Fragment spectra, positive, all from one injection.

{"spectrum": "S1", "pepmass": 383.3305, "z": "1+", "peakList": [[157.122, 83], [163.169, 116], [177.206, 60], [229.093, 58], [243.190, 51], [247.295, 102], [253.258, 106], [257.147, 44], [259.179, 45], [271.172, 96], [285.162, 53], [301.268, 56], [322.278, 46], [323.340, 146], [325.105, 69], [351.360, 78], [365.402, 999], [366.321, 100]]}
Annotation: Best ion formula, uncertain: C27H43O+. This scan alone may not settle the call. Retention 11.5 min.

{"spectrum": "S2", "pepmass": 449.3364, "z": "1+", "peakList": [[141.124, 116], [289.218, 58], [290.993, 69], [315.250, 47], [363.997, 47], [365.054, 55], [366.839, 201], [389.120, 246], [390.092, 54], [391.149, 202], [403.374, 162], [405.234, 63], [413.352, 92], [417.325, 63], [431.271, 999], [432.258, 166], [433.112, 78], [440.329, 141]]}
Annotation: Best ion formula, uncertain: C26H45N2O4+. This scan alone may not settle the call. Some main peaks are unassigned, so the spectrum may be mixed. Retention 11.1 min.

{"spectrum": "S3", "pepmass": 722.4125, "z": "1+", "peakList": [[213.111, 30], [532.308, 999], [533.286, 79, "C31H42NaO6+"], [662.278, 11], [705.544, 99]]}
Annotation: [M+Na]+ of C42H57N3O6; best candidate, uncertain: Antioxidant TH-1790, Cc1cc(C(C)(C)C)c(O)c(C)c1Cn1c(=O)n(Cc2c(C)cc(C(C)(C)C)c(O)c2C)c(=O)n(Cc2c(C)cc(C(C)(C)C)c(O)c2C)c1=O. This scan alone may not settle the call. (p = 0.53). Retention 10.5 min.
Structure candidates for C42H57N3O6 [M+Na]+, most likely first: Antioxidant TH-1790, Cc1cc(C(C)(C)C)c(O)c(C)c1Cn1c(=O)n(Cc2c(C)cc(C(C)(C)C)c(O)c2C)c(=O)n(Cc2c(C)cc(C(C)(C)C)c(O)c2C)c1=O (0.53); CCc1cc(Cn2c(=O)n(Cc3cc(CC)c(O)c(C(C)(C)C)c3)c(=O)n(Cc3cc(CC)c(O)c(C(C)(C)C)c3)c2=O)cc(C(C)(C)C)c1O (0.03); CC(C)c1cc(Cn2c(=O)n(Cc3cc(C(C)C)c(O)c(C(C)C)c3)c(=O)n(Cc3cc(C(C)C)c(O)c(C(C)C)c3)c2=O)cc(C(C)C)c1O (0.03); none of these (0.41)

{"spectrum": "S4", "pepmass": 653.3359, "z": "1+", "peakList": [[117.010, 349], [147.021, 97, "C5H8O3P+"], [189.031, 156, "C7H10O4P+"], [211.052, 106, "C10H12O3P+"], [241.062, 166, "C11H14O4P+"], [245.094, 380, "C11H18O4P+"], [259.013, 73, "C6H13O7P2+"], [297.125, 69, "C15H22O4P+"], [323.177, 212, "C18H28O3P+"], [335.044, 59, "C12H17O7P2+"], [353.188, 598, "C19H30O4P+"], [361.096, 138, "C15H23O6P2+"], [383.198, 341, "C20H32O5P+"], [391.107, 520, "C16H25O7P2+"], [401.209, 170], [417.159, 227, "C19H31O6P2+"], [447.169, 999, "C20H33O7P2+"], [653.337, 527, "C34H55O8P2+ precursor"]]}
Annotation: Best ion formula, uncertain: C34H55O8P2+. (p = 0.57). Retention 11.7 min.

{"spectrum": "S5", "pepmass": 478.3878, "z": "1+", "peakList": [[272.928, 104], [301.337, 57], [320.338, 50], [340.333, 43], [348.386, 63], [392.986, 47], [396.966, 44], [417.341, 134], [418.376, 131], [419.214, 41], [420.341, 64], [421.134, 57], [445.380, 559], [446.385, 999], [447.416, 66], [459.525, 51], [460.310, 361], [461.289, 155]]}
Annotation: Best ion formula, uncertain: C29H52NO4+. This scan alone may not settle the call. Some main peaks are unassigned, so the spectrum may be mixed. Retention 11.2 min.

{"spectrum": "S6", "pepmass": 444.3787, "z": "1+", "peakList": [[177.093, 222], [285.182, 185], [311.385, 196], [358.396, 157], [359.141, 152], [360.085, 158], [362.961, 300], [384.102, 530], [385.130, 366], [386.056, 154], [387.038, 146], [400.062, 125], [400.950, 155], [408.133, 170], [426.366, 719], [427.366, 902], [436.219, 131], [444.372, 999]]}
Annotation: Reads as siloxane background ion. This scan alone may not settle the call. (p = 0.93). Retention 10.2 min.

{"spectrum": "S7", "pepmass": 565.2460, "z": "1+", "peakList": [[159.080, 72, "C11H11O+"], [175.015, 31], [193.041, 57], [205.041, 25], [213.164, 73, "C16H21+"], [215.143, 290, "C15H19O+"], [223.052, 688, "C11H12O3P+"], [241.062, 80, "C11H14O4P+"], [243.174, 57, "C17H23O+"], [271.205, 327, "C19H27O+"], [279.114, 564, "C15H20O3P+"], [297.125, 84, "C15H22O4P+"], [335.177, 152, "C19H28O3P+"], [377.091, 75, "C15H23O7P2+"], [397.060, 117, "C17H19O7P2+"], [453.122, 571, "C21H27O7P2+"], [509.185, 999, "C25H35O7P2+ loss of C4H8"], [565.248, 254, "C29H43O7P2+ precursor"]]}
Annotation: Best ion formula, uncertain: C29H43O7P2+. (p = 0.58). Retention 12.0 min.

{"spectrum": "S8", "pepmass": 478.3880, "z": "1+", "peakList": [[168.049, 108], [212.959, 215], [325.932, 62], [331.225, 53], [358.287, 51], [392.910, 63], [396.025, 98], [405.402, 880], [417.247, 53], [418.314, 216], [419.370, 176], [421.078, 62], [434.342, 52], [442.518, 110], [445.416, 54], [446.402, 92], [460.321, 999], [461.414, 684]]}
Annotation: Best ion formula, uncertain: C29H52NO4+. This scan alone may not settle the call. Some main peaks are unassigned, so the spectrum may be mixed. Retention 11.8 min.

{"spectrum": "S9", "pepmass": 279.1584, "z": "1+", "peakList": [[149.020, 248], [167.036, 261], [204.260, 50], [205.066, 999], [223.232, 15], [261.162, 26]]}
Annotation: Ion formula C16H23O4+; adduct and structure open. This scan alone may not settle the call. Some main peaks are unassigned, so the spectrum may be mixed. Retention 11.5 min.

{"spectrum": "S10", "pepmass": 744.5817, "z": "1+", "peakList": [[97.101, 80, "C7H13+"], [99.116, 16], [111.117, 55, "C8H15+"], [113.132, 12], [117.091, 117, "C6H13O2+"], [125.132, 19], [131.070, 47, "C6H11O3+"], [133.086, 999, "C6H13O3+"], [135.101, 16], [161.117, 15], [175.096, 29], [177.112, 292, "C8H17O4+"], [184.073, 57], [221.138, 38], [269.285, 15], [313.308, 14]]}
Annotation: [M+NH4]+ of C38H78O12; a weak lead is CCCCCCCCCCCCCCCCOCCOCCOCCOCCOCCOCCOCCOCCOCCOCCOCCO or something close to it. (p = 0.62). Retention 9.7 min.
Structure candidates for C38H78O12 [M+NH4]+, most likely first: CCCCCCCCCCCCCCCCOCCOCCOCCOCCOCCOCCOCCOCCOCCOCCOCCO (0.62); none of these (0.38)

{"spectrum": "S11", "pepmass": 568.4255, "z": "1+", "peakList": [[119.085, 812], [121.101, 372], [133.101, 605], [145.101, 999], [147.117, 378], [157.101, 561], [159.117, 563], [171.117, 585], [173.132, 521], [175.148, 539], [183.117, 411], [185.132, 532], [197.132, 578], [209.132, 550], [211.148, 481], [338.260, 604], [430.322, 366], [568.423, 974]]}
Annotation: Fragments with one fitting formula: 173.132 C13H17+, 171.117 C13H15+, 159.117 C12H15+, 157.101 C12H13+, 147.117 C11H15+, 145.101 C11H13+, 133.101 C10H13+, 121.101 C9H13+, 119.085 C9H11+. Formula candidates: C36H59NO2P+ 0.17. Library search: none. Retention 11.2 min.

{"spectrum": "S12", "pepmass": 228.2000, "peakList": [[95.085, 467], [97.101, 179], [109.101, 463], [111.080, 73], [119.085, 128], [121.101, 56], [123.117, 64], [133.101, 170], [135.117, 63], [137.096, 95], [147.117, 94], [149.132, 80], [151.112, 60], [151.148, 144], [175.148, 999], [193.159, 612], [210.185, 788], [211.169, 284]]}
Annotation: No formula scored well. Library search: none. Retention 10.3 min.

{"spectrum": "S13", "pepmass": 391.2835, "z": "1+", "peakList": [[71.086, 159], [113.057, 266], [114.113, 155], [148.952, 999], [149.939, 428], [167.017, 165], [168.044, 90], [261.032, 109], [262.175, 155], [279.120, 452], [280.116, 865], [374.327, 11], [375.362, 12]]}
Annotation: Best ion formula, uncertain: C24H39O4+. This scan alone may not settle the call. Some main peaks are unassigned, so the spectrum may be mixed. Retention 11.7 min.

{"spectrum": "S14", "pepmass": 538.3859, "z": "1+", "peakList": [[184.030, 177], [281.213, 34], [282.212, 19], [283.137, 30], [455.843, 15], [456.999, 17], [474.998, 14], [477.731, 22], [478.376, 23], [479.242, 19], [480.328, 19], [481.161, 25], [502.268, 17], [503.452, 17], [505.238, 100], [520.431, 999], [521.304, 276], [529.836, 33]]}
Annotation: Ion formula C27H57NO7P+; adduct and structure open. This scan alone may not settle the call. Some main peaks are unassigned, so the spectrum may be mixed. Retention 10.1 min.

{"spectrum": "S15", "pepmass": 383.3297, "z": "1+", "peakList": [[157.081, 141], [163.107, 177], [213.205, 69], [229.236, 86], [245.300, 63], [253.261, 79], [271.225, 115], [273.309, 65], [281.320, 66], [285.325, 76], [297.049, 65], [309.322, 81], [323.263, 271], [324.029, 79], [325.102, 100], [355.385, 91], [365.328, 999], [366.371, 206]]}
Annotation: Best ion formula, uncertain: C27H43O+. This scan alone may not settle the call. Retention 11.0 min.

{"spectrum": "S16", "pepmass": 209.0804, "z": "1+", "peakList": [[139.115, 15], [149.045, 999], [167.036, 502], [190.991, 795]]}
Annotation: Likely magnesium adduct ion: MgC5H17N2O3S+. (p = 0.96). Retention 11.8 min.

{"spectrum": "S17", "pepmass": 788.6075, "z": "1+", "peakList": [[97.101, 80, "C7H13+"], [99.116, 21], [111.117, 64, "C8H15+"], [113.132, 10], [117.091, 125, "C6H13O2+"], [125.133, 19], [131.070, 51, "C6H11O3+"], [133.086, 999, "C6H13O3+"], [135.101, 17], [161.118, 19], [175.096, 31], [177.112, 290, "C8H17O4+"], [184.073, 105, "C9H12O4+•"], [221.138, 35], [269.283, 10], [313.307, 12]]}
Annotation: [M+NH4]+ of C40H82O13; a weak lead is CCCCCCCCCCCCCCCCOCCOCCOCCOCCOCCOCCOCCOCCOCCOCCOCCOCCO or something close to it. Likely class: Organooxygen compounds. (p = 0.58). Retention 9.6 min.
Structure candidates for C40H82O13 [M+NH4]+, most likely first: CCCCCCCCCCCCCCCCOCCOCCOCCOCCOCCOCCOCCOCCOCCOCCOCCOCCO (0.58); CCCCCCCCC(CCCCCC)COCCOCCOCCOCCOCCOCCOCCOCCOCCOCCOCCOCCO (0.04); none of these (0.38)

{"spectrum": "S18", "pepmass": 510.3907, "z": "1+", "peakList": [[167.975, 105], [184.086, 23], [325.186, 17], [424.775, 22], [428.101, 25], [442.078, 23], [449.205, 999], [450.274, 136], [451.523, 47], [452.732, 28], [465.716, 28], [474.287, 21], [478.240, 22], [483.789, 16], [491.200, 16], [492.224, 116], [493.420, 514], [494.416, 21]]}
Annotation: Best ion formula, uncertain: C26H57NO6P+. This scan alone may not settle the call. Some main peaks are unassigned, so the spectrum may be mixed. Retention 10.1 min.

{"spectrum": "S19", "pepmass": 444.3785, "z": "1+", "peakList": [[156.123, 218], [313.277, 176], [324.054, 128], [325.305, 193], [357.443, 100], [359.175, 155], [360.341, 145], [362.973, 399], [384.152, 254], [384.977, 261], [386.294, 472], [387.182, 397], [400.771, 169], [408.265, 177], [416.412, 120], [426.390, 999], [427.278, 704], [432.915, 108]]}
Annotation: Reads as siloxane background ion. This scan alone may not settle the call. (p = 0.93). Retention 9.7 min.

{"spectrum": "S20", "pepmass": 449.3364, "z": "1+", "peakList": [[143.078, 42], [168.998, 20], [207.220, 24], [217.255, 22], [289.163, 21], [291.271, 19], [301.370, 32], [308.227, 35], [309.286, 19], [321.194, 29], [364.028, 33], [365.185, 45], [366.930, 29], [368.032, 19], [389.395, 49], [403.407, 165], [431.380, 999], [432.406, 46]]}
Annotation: Best ion formula, uncertain: C26H45N2O4+. This scan alone may not settle the call. Some main peaks are unassigned, so the spectrum may be mixed. Retention 11.5 min.

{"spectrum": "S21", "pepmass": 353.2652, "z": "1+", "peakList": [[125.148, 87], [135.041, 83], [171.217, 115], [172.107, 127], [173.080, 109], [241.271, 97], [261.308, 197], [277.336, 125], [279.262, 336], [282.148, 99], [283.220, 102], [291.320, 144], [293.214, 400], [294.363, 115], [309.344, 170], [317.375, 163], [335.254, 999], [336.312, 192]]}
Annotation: Fragments with one fitting formula: 172.107 C7H14N3O2+. No formula scored well. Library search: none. Retention 9.6 min.

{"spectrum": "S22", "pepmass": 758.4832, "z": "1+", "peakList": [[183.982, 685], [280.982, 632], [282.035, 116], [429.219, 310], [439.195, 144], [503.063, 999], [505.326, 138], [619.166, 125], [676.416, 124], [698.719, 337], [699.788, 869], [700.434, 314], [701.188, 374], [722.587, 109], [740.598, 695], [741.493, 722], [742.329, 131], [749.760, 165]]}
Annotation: Best ion formula, uncertain: C44H64N5O6+. Another ion of the same compound would help confirm this. Retention 10.5 min.

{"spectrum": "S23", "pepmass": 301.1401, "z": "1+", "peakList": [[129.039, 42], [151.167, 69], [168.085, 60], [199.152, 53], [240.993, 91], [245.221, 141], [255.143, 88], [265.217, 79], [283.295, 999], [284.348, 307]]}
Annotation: Ion formula C16H22NaO4+; adduct and structure open. Another ion of the same compound would help confirm this. Retention 9.5 min.

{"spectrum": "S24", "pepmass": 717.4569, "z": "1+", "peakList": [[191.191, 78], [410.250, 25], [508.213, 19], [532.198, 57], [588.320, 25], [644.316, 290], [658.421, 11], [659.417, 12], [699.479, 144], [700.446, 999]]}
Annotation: Best ion formula, uncertain: C42H61N4O6+. This scan alone may not settle the call. Some main peaks are unassigned, so the spectrum may be mixed. Retention 10.5 min.

{"spectrum": "S25", "pepmass": 328.3200, "z": "1+", "peakList": [[95.085, 114, "C7H11+"], [97.101, 62, "C7H13+"], [109.101, 93, "C8H13+"], [111.117, 37], [123.117, 59, "C9H15+"], [137.132, 27], [151.148, 14], [216.073, 13], [249.257, 19], [267.268, 63, "C18H35O+ loss of C2H7NO"], [310.310, 310, "C20H40NO+ loss of H2O"], [311.294, 999, "C20H39O2+ loss of NH3"], [312.298, 106], [328.321, 951, "C20H42NO2+ precursor"]]}
Annotation: [M+H]+ of C20H41NO2; probably NAE 18:0, CCCCCCCCCCCCCCCCCC(=O)NCCO or a near isomer. (p = 0.70). Retention 10.7 min.
Structure candidates for C20H41NO2 [M+H]+, most likely first: NAE 18:0, CCCCCCCCCCCCCCCCCC(=O)NCCO (0.70); none of these (0.30)

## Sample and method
Organism or sample type: Homo sapiens
Instrument: LTQ Velos ETD
Sample: clinical group: undiagnosed disease network participant (proband or relative); material: blood plasma; method: LC-MS/MS lipidomics positive mode
Title: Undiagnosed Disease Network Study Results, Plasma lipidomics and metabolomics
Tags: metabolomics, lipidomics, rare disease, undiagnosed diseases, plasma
